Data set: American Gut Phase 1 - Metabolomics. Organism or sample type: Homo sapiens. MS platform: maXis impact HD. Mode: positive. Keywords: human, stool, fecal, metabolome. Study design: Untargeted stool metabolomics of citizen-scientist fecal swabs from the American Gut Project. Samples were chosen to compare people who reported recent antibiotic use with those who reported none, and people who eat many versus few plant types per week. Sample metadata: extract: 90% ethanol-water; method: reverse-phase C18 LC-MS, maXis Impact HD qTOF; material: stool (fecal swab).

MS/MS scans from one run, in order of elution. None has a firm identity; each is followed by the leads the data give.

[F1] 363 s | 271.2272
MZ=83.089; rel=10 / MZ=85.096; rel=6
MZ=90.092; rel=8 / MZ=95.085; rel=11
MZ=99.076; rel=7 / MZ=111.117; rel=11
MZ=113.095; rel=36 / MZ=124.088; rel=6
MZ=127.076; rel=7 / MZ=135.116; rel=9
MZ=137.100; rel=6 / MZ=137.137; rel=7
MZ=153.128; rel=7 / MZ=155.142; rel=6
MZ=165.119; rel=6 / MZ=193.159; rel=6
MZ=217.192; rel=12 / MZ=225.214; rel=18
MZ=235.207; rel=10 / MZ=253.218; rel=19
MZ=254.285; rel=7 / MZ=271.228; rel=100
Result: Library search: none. No confident formula. Precursor loses 2 H2O to 235.207. Fragments with one fitting formula: 153.128 C10H17O+, 111.117 C8H15+.

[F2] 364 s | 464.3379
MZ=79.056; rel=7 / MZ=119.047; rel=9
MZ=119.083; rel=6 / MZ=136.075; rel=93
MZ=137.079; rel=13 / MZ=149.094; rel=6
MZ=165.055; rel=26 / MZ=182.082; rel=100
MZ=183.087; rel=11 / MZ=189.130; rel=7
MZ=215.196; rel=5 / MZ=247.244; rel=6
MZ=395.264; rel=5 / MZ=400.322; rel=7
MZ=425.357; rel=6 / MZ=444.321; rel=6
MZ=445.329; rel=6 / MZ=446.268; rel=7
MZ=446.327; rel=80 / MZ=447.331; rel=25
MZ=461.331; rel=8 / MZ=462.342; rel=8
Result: Ion C27H46NO5+, likely [M+H]+ of C27H45NO5; structure open. Class: Carboxylic acids and derivatives.
Candidates for C27H45NO5 [M+H]+, with the chance of each: CCCCCCCCCCCCCCCC(O)CC(=O)NC(Cc1ccc(O)cc1)C(=O)O (in silico): 0.12; CCCCCCCC(O)CCCCCCCCCC(=O)NC(Cc1ccc(O)cc1)C(=O)O (in silico): 0.08; none of these: 0.80
Fragment ions: 136.075 = C8H10NO+; 165.055 = C9H9O3+; 400.322 = C26H42NO2+ (CH2O2 + H2O lost); 446.327 = C27H44NO4+ (H2O lost)

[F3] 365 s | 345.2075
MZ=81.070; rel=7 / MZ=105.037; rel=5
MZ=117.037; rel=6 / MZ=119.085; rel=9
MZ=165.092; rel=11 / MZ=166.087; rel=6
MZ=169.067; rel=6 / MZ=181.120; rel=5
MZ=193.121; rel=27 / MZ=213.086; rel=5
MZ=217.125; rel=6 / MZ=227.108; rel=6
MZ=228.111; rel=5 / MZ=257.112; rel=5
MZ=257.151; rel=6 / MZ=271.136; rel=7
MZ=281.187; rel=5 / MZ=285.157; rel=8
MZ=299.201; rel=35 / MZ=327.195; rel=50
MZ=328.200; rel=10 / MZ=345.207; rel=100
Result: The ion is C21H29O4+. A better scan would help confirm this.

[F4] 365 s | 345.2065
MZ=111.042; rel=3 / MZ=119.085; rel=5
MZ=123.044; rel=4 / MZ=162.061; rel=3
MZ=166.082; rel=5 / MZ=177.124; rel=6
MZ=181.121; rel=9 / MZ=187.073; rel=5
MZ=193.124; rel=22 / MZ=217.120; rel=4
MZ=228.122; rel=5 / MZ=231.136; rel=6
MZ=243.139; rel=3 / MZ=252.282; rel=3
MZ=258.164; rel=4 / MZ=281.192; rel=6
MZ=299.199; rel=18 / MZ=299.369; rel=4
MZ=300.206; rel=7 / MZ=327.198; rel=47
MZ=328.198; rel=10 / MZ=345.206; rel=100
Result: The ion is C21H29O4+.

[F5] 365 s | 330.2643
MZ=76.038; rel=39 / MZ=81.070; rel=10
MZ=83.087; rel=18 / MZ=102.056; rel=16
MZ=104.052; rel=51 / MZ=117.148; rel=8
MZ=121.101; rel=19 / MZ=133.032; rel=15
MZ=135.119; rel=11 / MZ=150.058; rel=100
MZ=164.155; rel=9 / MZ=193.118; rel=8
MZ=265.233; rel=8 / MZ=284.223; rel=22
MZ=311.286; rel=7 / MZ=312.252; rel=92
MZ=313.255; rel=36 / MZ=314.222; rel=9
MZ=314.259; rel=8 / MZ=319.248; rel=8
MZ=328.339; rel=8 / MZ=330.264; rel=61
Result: Ion C18H36NO4+, likely [M+H]+ of C18H35NO4; structure open.

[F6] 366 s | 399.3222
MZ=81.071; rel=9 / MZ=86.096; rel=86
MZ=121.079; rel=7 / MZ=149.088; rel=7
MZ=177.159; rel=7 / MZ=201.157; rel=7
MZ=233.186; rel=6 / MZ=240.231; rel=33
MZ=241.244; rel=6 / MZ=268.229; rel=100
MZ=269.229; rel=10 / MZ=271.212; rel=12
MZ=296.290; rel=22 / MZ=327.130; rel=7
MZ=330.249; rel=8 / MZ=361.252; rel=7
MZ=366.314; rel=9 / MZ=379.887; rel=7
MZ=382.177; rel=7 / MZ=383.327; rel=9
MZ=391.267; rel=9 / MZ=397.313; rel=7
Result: Ion formula probably C22H43N2O4+. A better scan would help confirm this.

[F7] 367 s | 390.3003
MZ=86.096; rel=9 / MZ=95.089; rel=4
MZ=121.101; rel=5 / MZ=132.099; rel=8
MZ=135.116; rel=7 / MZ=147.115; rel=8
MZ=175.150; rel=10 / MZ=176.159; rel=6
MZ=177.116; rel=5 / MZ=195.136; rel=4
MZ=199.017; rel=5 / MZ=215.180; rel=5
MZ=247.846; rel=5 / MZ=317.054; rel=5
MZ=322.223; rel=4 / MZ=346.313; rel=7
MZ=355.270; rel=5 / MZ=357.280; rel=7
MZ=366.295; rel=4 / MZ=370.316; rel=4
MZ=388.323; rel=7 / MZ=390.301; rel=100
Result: Ion formula probably C24H40NO3+.

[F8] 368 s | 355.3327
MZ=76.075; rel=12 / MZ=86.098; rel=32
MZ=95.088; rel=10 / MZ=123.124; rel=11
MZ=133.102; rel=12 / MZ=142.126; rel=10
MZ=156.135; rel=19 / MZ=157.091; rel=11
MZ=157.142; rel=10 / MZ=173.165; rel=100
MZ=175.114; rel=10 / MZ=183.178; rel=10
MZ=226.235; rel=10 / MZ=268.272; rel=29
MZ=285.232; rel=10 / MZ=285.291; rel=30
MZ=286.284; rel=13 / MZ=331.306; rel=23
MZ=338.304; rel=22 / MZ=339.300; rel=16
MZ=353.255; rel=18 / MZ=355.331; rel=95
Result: Ion formula probably C21H43N2O2+.

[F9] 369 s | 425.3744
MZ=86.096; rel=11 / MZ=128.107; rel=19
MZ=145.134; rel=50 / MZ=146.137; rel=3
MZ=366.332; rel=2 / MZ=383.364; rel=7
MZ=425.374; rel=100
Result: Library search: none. Formula candidates: C25H49N2O3+ (50% of fragment height). If right, neutral C25H48N2O3, [M+H]+. Assuming C25H49N2O3+: fragment formulas: 383.364 C23H47N2O2+, 145.134 C7H17N2O+, 128.107 C7H14NO+, 86.096 C5H12N+. Precursor loses C2H2O to 383.364.

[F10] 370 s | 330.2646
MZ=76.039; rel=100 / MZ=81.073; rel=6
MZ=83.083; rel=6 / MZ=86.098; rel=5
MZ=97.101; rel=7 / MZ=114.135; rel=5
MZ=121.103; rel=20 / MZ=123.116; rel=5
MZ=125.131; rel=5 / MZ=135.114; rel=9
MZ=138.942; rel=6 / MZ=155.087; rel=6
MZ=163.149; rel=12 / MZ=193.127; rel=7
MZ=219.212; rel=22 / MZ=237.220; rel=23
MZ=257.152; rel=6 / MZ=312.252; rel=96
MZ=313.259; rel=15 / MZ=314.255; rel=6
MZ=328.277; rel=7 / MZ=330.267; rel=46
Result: The ion is C18H36NO4+. A better scan would help confirm this.

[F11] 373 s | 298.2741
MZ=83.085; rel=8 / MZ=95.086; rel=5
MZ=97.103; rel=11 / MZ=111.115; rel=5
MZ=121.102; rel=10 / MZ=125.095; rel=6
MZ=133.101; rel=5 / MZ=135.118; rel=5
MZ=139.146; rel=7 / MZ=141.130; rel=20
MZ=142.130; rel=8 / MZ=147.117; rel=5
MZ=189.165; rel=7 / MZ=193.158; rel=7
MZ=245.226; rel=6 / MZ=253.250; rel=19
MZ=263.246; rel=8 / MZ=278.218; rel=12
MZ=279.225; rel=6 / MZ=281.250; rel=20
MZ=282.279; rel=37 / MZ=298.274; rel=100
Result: The ion is C18H36NO2+.

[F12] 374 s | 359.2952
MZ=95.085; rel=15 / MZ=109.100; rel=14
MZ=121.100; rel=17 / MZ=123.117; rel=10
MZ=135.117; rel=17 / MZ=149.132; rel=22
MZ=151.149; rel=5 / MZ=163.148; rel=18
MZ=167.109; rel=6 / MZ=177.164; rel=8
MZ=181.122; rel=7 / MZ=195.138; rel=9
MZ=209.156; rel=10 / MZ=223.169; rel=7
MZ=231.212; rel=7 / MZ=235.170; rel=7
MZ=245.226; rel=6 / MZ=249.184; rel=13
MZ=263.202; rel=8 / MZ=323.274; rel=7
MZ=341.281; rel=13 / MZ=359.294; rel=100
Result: Tentatively Lithocholic acid, CC(CCC(=O)O)C1CCC2C3CCC4CC(O)CCC4(C)C3CCC12C (C24H40O3, [M+H-H2O]+).
Candidates for C24H40O3 [M+H-H2O]+, with the chance of each: Lithocholic acid, CC(CCC(=O)O)C1CCC2C3CCC4CC(O)CCC4(C)C3CCC12C: 0.52; CC(CCC(=O)O)C1CCC2C3CCC4(O)CCCCC4(C)C3CCC12C: 0.04; CC(CCC(=O)O)C1CCC2C3CCC4CCCC(O)C4(C)C3CCC12C: 0.04; none of these: 0.40
Fragment ions: 95.085 = C7H11+; 109.100 = C8H13+; 123.117 = C9H15+; 135.117 = C10H15+; 149.132 = C11H17+; 163.148 = C12H19+; 177.164 = C13H21+; 181.122 = C11H17O2+; 195.138 = C12H19O2+; 223.169 = C14H23O2+; 245.226 = C18H29+; 249.184 = C16H25O2+; 323.274 = C24H35+ (2 H2O lost); 359.294 = precursor

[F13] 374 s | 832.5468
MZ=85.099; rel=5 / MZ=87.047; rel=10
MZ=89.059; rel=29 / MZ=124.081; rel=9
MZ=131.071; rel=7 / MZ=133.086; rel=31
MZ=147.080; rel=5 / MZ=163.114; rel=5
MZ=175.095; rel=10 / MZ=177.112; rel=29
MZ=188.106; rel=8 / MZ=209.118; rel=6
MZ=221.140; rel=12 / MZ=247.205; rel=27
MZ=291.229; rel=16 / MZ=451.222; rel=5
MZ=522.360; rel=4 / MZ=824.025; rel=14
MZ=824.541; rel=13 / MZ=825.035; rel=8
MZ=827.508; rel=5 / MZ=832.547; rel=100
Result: Ion formula probably C45H80NNaO9P+. This ion alone may not settle the call.
Fragment ions: 131.071 = C6H11O3+; 147.080 = C10H11O+; 188.106 = C12H14NO+; 209.118 = C12H17O3+; 247.205 = C17H27O+; 291.229 = C17H32NaO2+; 451.222 = C22H37NaO6P+

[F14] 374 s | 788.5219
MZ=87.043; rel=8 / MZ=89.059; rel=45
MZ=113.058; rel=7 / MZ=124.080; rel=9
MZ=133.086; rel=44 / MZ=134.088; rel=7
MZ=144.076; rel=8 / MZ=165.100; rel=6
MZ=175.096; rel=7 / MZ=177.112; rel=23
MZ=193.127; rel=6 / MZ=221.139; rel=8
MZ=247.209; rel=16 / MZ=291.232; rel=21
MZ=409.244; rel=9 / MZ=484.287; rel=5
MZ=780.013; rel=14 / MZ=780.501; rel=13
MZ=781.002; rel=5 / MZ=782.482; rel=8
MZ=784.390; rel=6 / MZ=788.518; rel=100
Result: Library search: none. No confident formula. Fragments with one fitting formula: 144.076 C5H10N3O2+, 133.086 C6H13O3+, 89.059 C4H9O2+. Possible markers: 133.086 (polyethylene glycol unit), 89.059 (polyethylene glycol unit).

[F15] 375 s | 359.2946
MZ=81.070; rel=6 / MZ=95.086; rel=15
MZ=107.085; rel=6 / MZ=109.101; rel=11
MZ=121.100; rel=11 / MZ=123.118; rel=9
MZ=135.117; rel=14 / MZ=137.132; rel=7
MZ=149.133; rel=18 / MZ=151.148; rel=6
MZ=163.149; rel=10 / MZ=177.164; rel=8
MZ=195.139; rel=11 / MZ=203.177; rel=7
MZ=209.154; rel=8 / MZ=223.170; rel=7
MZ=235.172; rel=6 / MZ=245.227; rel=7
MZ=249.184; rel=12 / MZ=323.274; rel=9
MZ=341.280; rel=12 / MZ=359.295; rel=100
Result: Tentatively Lithocholic acid, CC(CCC(=O)O)C1CCC2C3CCC4CC(O)CCC4(C)C3CCC12C (C24H40O3, [M+H-H2O]+). Class: Steroids and steroid derivatives.
Candidates for C24H40O3 [M+H-H2O]+, with the chance of each: Lithocholic acid, CC(CCC(=O)O)C1CCC2C3CCC4CC(O)CCC4(C)C3CCC12C: 0.52; CC(CCC(=O)O)C1CCC2C3CCC4(O)CCCCC4(C)C3CCC12C: 0.04; CC(CCC(=O)O)C1CCC2C3CCC4CCCC(O)C4(C)C3CCC12C: 0.04; none of these: 0.40
Fragment ions: 81.070 = C6H9+; 95.086 = C7H11+; 107.085 = C8H11+; 109.101 = C8H13+; 135.117 = C10H15+; 137.132 = C10H17+; 149.133 = C11H17+; 151.148 = C11H19+; 163.149 = C12H19+; 177.164 = C13H21+; 195.139 = C12H19O2+; 209.154 = C13H21O2+; 223.170 = C14H23O2+; 245.227 = C18H29+; 249.184 = C16H25O2+; 323.274 = C24H35+ (2 H2O lost); 359.295 = precursor

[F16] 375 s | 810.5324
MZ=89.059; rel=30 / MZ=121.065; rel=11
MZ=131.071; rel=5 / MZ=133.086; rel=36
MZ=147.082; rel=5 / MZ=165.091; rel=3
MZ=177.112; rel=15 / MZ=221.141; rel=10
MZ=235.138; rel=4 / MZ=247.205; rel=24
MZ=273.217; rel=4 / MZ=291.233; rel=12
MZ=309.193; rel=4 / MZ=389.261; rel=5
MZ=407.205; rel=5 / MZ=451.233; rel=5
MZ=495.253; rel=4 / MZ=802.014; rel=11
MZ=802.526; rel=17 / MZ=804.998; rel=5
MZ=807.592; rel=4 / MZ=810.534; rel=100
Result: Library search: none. No confident formula. Fragments with one fitting formula: 133.086 C6H13O3+, 121.065 C8H9O+, 89.059 C4H9O2+. Possible markers: 133.086 (polyethylene glycol unit), 89.059 (polyethylene glycol unit).

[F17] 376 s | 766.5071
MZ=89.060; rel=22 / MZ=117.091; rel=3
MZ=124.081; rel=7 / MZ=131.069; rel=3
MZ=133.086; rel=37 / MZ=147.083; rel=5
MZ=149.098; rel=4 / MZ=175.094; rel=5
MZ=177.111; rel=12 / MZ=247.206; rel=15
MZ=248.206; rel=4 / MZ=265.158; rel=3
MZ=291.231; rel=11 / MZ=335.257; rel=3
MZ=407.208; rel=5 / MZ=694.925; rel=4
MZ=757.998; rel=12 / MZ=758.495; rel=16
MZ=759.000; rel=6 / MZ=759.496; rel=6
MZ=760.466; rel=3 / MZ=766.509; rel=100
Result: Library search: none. No confident formula. Fragments with one fitting formula: 133.086 C6H13O3+, 117.091 C6H13O2+, 89.060 C4H9O2+. Possible markers: 133.086 (polyethylene glycol unit), 89.060 (polyethylene glycol unit).

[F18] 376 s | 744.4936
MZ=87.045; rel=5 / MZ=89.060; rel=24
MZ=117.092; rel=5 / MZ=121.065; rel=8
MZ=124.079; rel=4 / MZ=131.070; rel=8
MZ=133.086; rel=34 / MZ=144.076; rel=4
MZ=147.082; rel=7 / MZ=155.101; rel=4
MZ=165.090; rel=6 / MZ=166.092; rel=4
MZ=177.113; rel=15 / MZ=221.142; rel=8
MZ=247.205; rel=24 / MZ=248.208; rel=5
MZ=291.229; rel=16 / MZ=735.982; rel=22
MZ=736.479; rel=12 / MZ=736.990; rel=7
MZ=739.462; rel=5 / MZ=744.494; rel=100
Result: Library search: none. No confident formula. Fragments with one fitting formula: 133.086 C6H13O3+, 131.070 C6H11O3+, 121.065 C8H9O+. Possible markers: 133.086 (polyethylene glycol unit).

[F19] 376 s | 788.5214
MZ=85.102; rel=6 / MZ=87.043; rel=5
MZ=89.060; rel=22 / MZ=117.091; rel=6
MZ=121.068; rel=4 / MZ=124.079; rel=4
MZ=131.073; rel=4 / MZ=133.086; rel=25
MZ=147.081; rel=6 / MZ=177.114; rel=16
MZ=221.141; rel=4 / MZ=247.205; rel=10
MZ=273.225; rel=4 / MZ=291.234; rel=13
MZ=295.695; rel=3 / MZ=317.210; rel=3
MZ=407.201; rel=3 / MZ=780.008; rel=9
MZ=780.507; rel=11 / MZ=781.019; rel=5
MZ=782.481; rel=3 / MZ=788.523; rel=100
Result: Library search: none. No confident formula. Fragments with one fitting formula: 133.086 C6H13O3+, 117.091 C6H13O2+, 85.102 C6H13+. Possible markers: 133.086 (polyethylene glycol unit).

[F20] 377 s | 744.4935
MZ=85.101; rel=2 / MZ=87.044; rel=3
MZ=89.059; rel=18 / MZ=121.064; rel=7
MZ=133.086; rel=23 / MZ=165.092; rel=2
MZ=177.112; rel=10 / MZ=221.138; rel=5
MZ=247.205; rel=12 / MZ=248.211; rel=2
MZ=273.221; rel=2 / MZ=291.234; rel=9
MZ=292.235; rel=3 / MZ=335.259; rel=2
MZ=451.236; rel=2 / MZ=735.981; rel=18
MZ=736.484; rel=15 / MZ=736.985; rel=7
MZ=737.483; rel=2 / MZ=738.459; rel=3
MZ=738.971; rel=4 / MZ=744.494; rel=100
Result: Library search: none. No confident formula. Fragments with one fitting formula: 133.086 C6H13O3+, 121.064 C8H9O+, 89.059 C4H9O2+, 87.044 C4H7O2+, 85.101 C6H13+. Possible markers: 133.086 (polyethylene glycol unit), 89.059 (polyethylene glycol unit).

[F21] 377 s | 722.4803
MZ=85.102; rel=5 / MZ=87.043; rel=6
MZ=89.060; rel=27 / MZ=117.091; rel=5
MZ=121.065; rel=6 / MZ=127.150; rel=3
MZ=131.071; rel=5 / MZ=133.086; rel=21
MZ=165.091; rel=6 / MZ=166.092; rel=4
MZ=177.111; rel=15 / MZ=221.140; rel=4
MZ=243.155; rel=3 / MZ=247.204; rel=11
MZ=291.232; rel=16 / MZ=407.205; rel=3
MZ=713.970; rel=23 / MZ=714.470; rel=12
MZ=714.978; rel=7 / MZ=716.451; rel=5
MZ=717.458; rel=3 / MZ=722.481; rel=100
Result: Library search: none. No confident formula. Fragments with one fitting formula: 165.091 C10H13O2+, 133.086 C6H13O3+, 131.071 C6H11O3+, 121.065 C8H9O+, 117.091 C6H13O2+, 89.060 C4H9O2+. Possible markers: 133.086 (polyethylene glycol unit), 89.060 (polyethylene glycol unit).

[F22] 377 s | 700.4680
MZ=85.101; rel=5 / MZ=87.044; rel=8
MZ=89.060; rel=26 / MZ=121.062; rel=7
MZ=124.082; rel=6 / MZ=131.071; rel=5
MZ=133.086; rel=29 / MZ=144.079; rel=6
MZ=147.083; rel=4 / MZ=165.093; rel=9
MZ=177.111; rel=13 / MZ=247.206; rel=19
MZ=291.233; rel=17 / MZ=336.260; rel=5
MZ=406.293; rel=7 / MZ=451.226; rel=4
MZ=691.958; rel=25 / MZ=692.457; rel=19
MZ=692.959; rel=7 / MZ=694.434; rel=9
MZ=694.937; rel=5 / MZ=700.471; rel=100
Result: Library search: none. No confident formula. Fragments with one fitting formula: 133.086 C6H13O3+, 131.071 C6H11O3+, 89.060 C4H9O2+, 87.044 C4H7O2+. Possible markers: 133.086 (polyethylene glycol unit), 89.060 (polyethylene glycol unit).
